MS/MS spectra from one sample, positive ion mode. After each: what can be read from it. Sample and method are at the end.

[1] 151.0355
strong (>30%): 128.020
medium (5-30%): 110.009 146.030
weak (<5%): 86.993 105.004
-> Probably not a sample metabolite as such: magnesium adduct ion, MgC5H7N2O2+. Retention 0.7 min.

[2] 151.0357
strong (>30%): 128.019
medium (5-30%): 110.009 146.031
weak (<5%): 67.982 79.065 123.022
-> Probably not a sample metabolite as such: magnesium adduct ion, MgC5H7N2O2+. Retention 0.8 min.

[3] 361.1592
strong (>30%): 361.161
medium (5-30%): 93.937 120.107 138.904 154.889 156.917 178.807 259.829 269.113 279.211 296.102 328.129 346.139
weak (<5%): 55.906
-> Best ion formula, uncertain: C15H25N2O8+. This scan alone may not settle the call. Retention 1.5 min.

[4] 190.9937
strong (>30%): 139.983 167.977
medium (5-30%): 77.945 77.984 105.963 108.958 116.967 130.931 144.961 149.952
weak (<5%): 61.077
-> Reads as inorganic or metal-containing ion. Retention 2.1 min.

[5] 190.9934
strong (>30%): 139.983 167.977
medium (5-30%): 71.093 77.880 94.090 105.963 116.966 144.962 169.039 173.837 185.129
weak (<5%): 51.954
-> Reads as inorganic or metal-containing ion. Retention 2.2 min.

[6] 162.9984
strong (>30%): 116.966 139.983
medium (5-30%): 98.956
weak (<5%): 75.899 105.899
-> Reads as inorganic or metal-containing ion. Retention 2.5 min.

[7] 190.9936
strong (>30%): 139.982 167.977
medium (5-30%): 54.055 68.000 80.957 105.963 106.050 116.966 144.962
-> Reads as inorganic or metal-containing ion. Retention 2.6 min.

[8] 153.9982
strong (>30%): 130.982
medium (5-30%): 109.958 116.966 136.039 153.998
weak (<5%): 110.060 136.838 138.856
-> Reads as inorganic or metal-containing ion. Retention 2.7 min.

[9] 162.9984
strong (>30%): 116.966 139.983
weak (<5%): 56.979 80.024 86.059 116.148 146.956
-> Reads as inorganic or metal-containing ion. This scan alone may not settle the call. Retention 2.7 min.

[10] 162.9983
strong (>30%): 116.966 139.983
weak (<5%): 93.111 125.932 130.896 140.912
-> Reads as inorganic or metal-containing ion. Retention 2.9 min.

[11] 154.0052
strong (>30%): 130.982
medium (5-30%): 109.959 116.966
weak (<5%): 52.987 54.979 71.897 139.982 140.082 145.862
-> Reads as inorganic or metal-containing ion. Retention 2.9 min.

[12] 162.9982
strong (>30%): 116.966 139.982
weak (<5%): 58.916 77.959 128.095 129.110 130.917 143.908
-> Reads as inorganic or metal-containing ion. Retention 2.9 min.

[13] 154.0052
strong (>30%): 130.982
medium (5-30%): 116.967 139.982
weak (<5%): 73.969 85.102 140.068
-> Reads as inorganic or metal-containing ion. Retention 3.0 min.

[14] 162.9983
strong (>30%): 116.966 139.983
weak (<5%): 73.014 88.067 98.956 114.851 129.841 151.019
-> Reads as inorganic or metal-containing ion. Retention 3.0 min.

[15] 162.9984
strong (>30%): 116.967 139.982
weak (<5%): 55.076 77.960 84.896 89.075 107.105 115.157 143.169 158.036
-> Reads as inorganic or metal-containing ion. Retention 3.2 min.

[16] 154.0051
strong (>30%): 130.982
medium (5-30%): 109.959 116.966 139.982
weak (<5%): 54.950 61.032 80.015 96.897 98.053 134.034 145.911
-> Reads as inorganic or metal-containing ion. Retention 3.3 min.

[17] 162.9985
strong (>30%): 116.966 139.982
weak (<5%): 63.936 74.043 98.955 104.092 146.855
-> Reads as inorganic or metal-containing ion. Retention 3.4 min.

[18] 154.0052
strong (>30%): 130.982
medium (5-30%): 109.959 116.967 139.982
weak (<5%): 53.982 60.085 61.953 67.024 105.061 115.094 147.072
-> Reads as inorganic or metal-containing ion. Retention 3.4 min.

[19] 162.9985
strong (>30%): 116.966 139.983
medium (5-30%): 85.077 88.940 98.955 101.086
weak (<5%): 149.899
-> Reads as inorganic or metal-containing ion. Retention 3.5 min.

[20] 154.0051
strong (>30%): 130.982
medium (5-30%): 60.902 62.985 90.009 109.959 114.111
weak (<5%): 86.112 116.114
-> Reads as inorganic or metal-containing ion. Retention 3.5 min.

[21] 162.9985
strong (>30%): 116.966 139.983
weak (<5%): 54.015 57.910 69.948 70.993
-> Reads as inorganic or metal-containing ion. This scan alone may not settle the call. Retention 3.6 min.

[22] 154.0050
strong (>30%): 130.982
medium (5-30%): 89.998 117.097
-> Reads as inorganic or metal-containing ion. This scan alone may not settle the call. Retention 3.6 min.

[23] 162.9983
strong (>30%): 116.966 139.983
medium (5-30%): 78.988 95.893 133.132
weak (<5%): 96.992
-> Reads as inorganic or metal-containing ion. Retention 3.8 min.

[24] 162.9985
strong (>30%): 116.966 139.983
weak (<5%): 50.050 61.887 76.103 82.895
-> Reads as inorganic or metal-containing ion. Retention 3.9 min.

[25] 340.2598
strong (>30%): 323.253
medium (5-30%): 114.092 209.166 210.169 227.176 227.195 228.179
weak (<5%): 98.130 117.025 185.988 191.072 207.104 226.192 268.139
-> Best ion formula, uncertain: C18H34N3O3+. This scan alone may not settle the call. Much of the strong signal is not assigned to this ion. Retention 3.9 min.

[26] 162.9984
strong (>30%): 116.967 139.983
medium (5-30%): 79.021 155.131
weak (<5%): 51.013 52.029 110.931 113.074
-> Reads as inorganic or metal-containing ion. Retention 4.0 min.

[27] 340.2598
strong (>30%): 209.166 [C12H21N2O+] 322.250 [C18H32N3O2+ (H2O lost)] 340.260 [C18H34N3O3+ (precursor)]
medium (5-30%): 62.023 [CH4NO2+] 89.931 96.080 [C6H10N+] 129.147 156.959 168.822 169.838 227.176 [C12H23N2O2+] 247.933 255.800 322.277
-> Likely formula C18H33N3O3 ([M+H]+, ion C18H34N3O3+). This scan alone may not settle the call. Retention 4.0 min.
Chance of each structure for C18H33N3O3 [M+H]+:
0.35 O=C1CCCCCNC(=O)CCCCCNC(=O)CCCCCN1
0.03 1-[4,6-bis(1-hydroxypentyl)-1,3,5-triazin-2-yl]pentan-1-ol, CCCCC(O)c1nc(C(O)CCCC)nc(C(O)CCCC)n1
0.62 not listed

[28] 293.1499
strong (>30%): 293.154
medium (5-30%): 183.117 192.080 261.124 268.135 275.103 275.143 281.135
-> Neutral losses: CH4O to 261.124. Candidate ion formulas, none certain: C15H21N2O4+, score 0.75. The first would be C15H20N2O4 as [M+H]+. Assuming C15H21N2O4+: fragments: 261.124 C14H17N2O3+, 183.117 C14H15+. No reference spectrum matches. Retention 4.1 min.

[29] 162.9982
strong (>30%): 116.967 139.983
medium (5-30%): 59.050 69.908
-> Reads as inorganic or metal-containing ion. This scan alone may not settle the call. Retention 4.1 min.

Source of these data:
Listed for the study as a whole: Synechococcus, environmental samples
Mass spectrometer: LTQ Orbitrap Elite
Preparation in this study: Solid-phase extraction (PPL) of dissolved organic matter; LC-MS/MS on LTQ Orbitrap Elite in positive mode.
Study design: Interlaboratory comparison of LC-MS analysis of marine dissolved organic matter and algal extracts. Samples include algal extract (A) at several dilutions or spikes, a marine sample (M), a blank and a pooled QC.
Method: LTQ Orbitrap Elite, positive mode, MS2
Dataset: DOM Interlab-LC-MS 2021 Lab 04
